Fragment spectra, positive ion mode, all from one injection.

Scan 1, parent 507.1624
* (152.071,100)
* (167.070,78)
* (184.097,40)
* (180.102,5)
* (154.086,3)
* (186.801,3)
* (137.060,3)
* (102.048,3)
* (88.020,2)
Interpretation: Formula candidates: C23H27N2O11+ (86% of fragment height). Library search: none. Retention time: 121 s.

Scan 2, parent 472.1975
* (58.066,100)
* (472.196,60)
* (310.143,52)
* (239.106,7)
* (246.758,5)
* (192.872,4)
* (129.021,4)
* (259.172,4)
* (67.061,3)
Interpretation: Best ion formula, uncertain: C25H30NO8+. Confidence 0.59. Retention time: 217 s.
Peaks: 472.196: C25H30NO8+ (precursor); 310.143: C19H20NO3+; 239.106: C16H15O2+; 58.066: C3H8N+

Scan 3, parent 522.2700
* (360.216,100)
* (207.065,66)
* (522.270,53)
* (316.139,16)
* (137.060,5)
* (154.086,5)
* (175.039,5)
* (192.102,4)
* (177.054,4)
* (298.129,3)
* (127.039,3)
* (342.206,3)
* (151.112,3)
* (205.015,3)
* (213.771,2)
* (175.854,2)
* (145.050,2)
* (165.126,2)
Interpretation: Neutral losses: C6H10O5 to 360.216. Formula candidates: C27H40NO9+ (87% of fragment height). If C27H40NO9+: fragment formulas: 360.216 C21H30NO4+, 316.139 C14H22NO7+, 207.065 C11H11O4+, 192.102 C11H14NO2+, 175.039 C10H7O3+, 154.086 C8H12NO2+, 137.060 C8H9O2+. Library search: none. Retention time: 234 s.

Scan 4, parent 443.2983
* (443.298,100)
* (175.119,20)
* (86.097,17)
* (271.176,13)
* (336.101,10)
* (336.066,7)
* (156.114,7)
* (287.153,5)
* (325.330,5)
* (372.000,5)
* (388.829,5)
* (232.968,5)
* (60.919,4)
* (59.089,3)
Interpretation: Likely formula C20H38N6O5 ([M+H]+, ion C20H39N6O5+). Confidence 0.76. Retention time: 248 s.
Peaks: 443.298: C20H39N6O5+ (precursor); 287.153: C17H21NO3+•; 271.176: C12H23N4O3+; 175.119: C6H15N4O2+; 86.097: C5H12N+
Possible structures for C20H38N6O5 [M+H]+ (probability): Leupeptin acid, CC(=O)NC(CC(C)C)C(=O)NC(CC(C)C)C(=O)NC(CCCN=C(N)N)C(=O)O, p=0.30; something else, p=0.70

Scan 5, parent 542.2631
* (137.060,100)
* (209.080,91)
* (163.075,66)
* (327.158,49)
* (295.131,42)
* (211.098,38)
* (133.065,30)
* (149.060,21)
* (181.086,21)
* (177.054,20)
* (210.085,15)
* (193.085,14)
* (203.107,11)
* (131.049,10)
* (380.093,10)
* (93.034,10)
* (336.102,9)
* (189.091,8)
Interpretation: [M+NH4]+ of C26H36O11; a weak lead is Secoisolariciresinol monoglucoside, COc1cc(CC(CO)C(COC2OC(CO)C(O)C(O)C2O)Cc2ccc(O)c(OC)c2)ccc1O or something close to it. Likely class: Lignan glycosides. Confidence 0.51. Retention time: 259 s.
Peaks: 211.098: C11H15O4+; 209.080: C11H13O4+; 203.107: C13H15O2+; 189.091: C12H13O2+; 181.086: C10H13O3+; 177.054: C10H9O3+; 163.075: C10H11O2+; 149.060: C9H9O2+; 137.060: C8H9O2+; 133.065: C9H9O+; 131.049: C9H7O+; 93.034: C6H5O+
Possible structures for C26H36O11 [M+NH4]+ (probability): Secoisolariciresinol monoglucoside, COc1cc(CC(CO)C(COC2OC(CO)C(O)C(O)C2O)Cc2ccc(O)c(OC)c2)ccc1O, p=0.32; COc1cc(CC(CO)C(CO)Cc2ccc(OC3OC(CO)C(O)C(O)C3O)c(OC)c2)ccc1O, p=0.04; something else, p=0.64

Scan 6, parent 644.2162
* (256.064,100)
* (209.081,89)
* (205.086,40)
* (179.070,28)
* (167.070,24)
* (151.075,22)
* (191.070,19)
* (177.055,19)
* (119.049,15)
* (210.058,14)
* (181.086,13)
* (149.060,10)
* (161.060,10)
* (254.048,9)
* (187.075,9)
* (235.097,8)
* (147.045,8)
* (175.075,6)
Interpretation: Best ion formula, uncertain: C32H38NO11S+. Confidence 0.50. Retention time: 265 s.
Peaks: 256.064: C11H14NO4S+; 254.048: C11H12NO4S+; 235.097: C13H15O4+; 210.058: C10H12NO2S+; 209.081: C11H13O4+; 205.086: C12H13O3+; 191.070: C11H11O3+; 187.075: C12H11O2+; 181.086: C10H13O3+; 179.070: C10H11O3+; 177.055: C10H9O3+; 175.075: C11H11O2+; 167.070: C9H11O3+; 161.060: C10H9O2+; 151.075: C9H11O2+; 149.060: C9H9O2+; 147.045: C9H7O2+; 119.049: C8H7O+

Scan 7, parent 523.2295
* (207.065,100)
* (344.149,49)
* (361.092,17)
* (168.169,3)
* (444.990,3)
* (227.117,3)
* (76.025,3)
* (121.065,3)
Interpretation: [M+NH4]+ of C25H31NO10; a weak lead is Alangiside, C=CC1C(OC2OC(CO)C(O)C(O)C2O)OC=C2C(=O)N3CCc4cc(OC)c(O)cc4C3CC21 or something close to it. Confidence 0.57. Retention time: 269 s.
Peaks: 361.092: C18H17O8+; 344.149: C19H22NO5+; 207.065: C11H11O4+
Possible structures for C25H31NO10 [M+NH4]+ (probability): Alangiside, C=CC1C(OC2OC(CO)C(O)C(O)C2O)OC=C2C(=O)N3CCc4cc(OC)c(O)cc4C3CC21, p=0.57; something else, p=0.43

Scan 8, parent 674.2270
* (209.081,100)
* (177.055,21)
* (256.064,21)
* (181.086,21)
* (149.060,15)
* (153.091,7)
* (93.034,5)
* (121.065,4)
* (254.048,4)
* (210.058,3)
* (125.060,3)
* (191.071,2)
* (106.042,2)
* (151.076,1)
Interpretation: Best ion formula, uncertain: C33H40NO12S+. Confidence 0.71. Retention time: 274 s.
Peaks: 256.064: C11H14NO4S+; 209.081: C11H13O4+; 181.086: C10H13O3+; 177.055: C10H9O3+; 153.091: C9H13O2+; 149.060: C9H9O2+; 93.034: C6H5O+

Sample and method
Organism or sample type: Piper nigrum
Acquired on: Orbitrap Fusion
Material: leaf
Setting: botanical garden, adult live plants
Data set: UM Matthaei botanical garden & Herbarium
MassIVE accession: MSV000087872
